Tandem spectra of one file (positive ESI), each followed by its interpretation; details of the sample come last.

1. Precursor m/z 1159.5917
308.1129,100.0 546.2446,38.9 451.1711,21.9 400.2232,18.4 287.1391,12.6(C16H19N2O3+) 211.1441,10.6(C11H19N2O2+) 183.1492,10.6(C10H19N2O+) 499.2917,7.3 590.2352,5.9 596.2584,4.9
Annotation?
Tentative composition C54H83N10O18+. Another ion of the same compound would help confirm this. RT = 6.8 min

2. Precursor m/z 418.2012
120.0656,100.0(C4H10NO3+) 244.1544,68.0 106.0499,64.5(C3H8NO3+) 418.2013,44.4(C26H28NO4+ (precursor)) 102.0550,43.4(C4H8NO2+) 119.0856,26.3(C9H11+) 139.1118,20.3(C9H15O+) 262.1649,15.1 120.0889,14.7 226.1438,14.0(C12H20NO3+)
Which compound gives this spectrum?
Tentative composition C26H28NO4+. RT = 6.6 min

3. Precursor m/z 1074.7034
1074.7034,100.0(C52H92N13O11+ (precursor)) 1030.7136,81.7(C51H92N13O9+) 1056.6937,31.5(C52H90N13O10+) 1012.7042,31.4(C51H90N13O8+) 1031.7205,16.5 1038.6788,10.9(C52H88N13O9+) 1013.7079,10.6 994.6942,9.9 1057.6979,9.5 1029.6986,9.0
Annotation?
Tentative composition C52H92N13O11+. RT = 6.8 min

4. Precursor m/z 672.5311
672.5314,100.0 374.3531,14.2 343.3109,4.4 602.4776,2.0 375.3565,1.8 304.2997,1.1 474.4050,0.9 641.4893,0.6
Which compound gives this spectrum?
Formula candidates: C40H70N3O5+ (score 0.34, explains 100%). RT = 6.6 min

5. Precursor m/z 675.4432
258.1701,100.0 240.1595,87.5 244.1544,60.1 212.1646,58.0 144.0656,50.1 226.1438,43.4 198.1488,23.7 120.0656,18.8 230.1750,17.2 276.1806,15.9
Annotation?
Small ions: 144.0656 C6H10NO3+, 120.0656 C4H10NO3+. Formula candidates: C34H63N2O11+ (score 0.18, explains 94%). RT = 7.4 min

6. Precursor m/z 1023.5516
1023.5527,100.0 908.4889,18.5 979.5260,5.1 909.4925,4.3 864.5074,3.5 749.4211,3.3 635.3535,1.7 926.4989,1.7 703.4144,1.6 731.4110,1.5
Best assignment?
C53H76N8NaO11+; most likely C53H76N8O11 as [M+Na]+. No structure assigned. Class: Peptidomimetics. Another ion of the same compound would help confirm this. RT = 7.2 min

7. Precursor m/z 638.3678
620.3559,100.0(C35H51NNaO7+) 638.3665,62.4(C35H53NNaO8+ (precursor)) 602.3455,43.9 621.3597,27.3 486.2624,10.7(C28H38O7+•) 603.3502,9.6 504.2732,9.6(C29H39NNaO5+) 534.2827,8.7 584.3356,8.3 353.2452,7.4(C22H34NaO2+)
Identity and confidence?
C35H53NNaO8+; most likely C35H53NO8 as [M+Na]+. No structure assigned. Another ion of the same compound would help confirm this. RT = 7.4 min

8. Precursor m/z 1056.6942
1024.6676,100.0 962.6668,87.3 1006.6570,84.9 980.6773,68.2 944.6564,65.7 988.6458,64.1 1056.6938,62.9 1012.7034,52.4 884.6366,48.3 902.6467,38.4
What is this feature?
Losses from the precursor: CH4O to 1024.6676, CO2 to 1012.7034. RT = 6.8 min

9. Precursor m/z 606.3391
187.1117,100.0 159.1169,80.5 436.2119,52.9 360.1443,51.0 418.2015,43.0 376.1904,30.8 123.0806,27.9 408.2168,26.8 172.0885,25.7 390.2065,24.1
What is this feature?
Small ions: 159.1169 C12H15+, 123.0806 C8H11O+. RT = 6.5 min

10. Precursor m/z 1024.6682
980.6776,100.0(C53H94N3O13+) 1024.6669,92.0(C54H94N3O15+ (precursor)) 988.6466,71.7(C54H90N3O13+) 944.6558,67.2(C53H90N3O11+) 1006.6572,47.7(C54H92N3O14+) 884.6345,38.2 962.6661,31.5(C53H92N3O12+) 981.6805,22.5 945.6606,21.6 989.6488,18.6
Identity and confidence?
C54H94N3O15+; most likely C54H93N3O15 as [M+H]+. No structure assigned. RT = 6.8 min

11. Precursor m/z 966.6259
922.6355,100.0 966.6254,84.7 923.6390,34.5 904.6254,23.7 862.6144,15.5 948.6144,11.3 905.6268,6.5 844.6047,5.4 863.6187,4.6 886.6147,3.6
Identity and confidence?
Losses from the precursor: H2O to 948.6144, CO2 to 922.6355. RT = 6.8 min

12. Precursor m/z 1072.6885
1028.6989,100.0(C54H98N3O15+) 1072.6886,98.0(C55H98N3O17+ (precursor)) 1054.6782,35.0(C55H96N3O16+) 1010.6887,33.7(C54H96N3O14+) 1029.7017,24.8 996.6727,19.7(C53H94N3O14+) 1040.6621,16.3(C54H94N3O16+) 978.6622,11.5(C53H92N3O13+) 1036.6685,11.1(C55H94N3O15+) 1011.6929,10.1
What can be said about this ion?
C55H98N3O17+; most likely C55H97N3O17 as [M+H]+. No structure assigned. RT = 6.6 min

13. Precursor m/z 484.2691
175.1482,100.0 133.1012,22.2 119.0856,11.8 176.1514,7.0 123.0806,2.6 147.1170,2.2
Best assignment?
Small ions: 133.1012 C10H13+, 119.0856 C9H11+. RT = 7.1 min

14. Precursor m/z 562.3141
175.1482,100.0(C13H19+) 133.1012,16.5(C10H13+) 119.0856,11.2(C9H11+) 176.1514,6.7 109.0649,2.8 222.1126,2.7 203.1432,2.4 147.1170,2.2 123.0806,2.2 115.0755,2.1
What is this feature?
Tentative composition C29H44N3O8+. Another ion of the same compound would help confirm this. RT = 7.1 min

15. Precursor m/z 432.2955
120.0656,100.0(C4H10NO3+) 258.1701,42.1(C13H24NO4+) 102.0550,33.5(C4H8NO2+) 139.1118,16.3(C9H15O+) 240.1595,13.8(C13H22NO3+) 276.1806,8.8(C13H26NO5+) 212.1646,7.6(C12H22NO2+) 119.0856,5.9(C9H11+) 121.1012,4.7(C9H13+) 111.1169,3.4
Best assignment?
[M+H]+ of C22H41NO7; probably CCC(C)CCC(O)CC(=O)OC(CCCCC(C)C)CC(=O)NC(CO)C(=O)O or a near isomer. Class: Carboxylic acids and derivatives. RT = 6.7 min

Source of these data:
Organism or sample type: Streptomyces sp.
Mass spectrometer: Q Exactive
Study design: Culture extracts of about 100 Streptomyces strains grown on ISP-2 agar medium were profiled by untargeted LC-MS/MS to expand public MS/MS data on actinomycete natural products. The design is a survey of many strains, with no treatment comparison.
Sample: extract: methanol; material: culture extract; medium: ISP-2 agar; time: 14 days; method: C18 reversed phase, positive mode DDA, Q Exactive
Project: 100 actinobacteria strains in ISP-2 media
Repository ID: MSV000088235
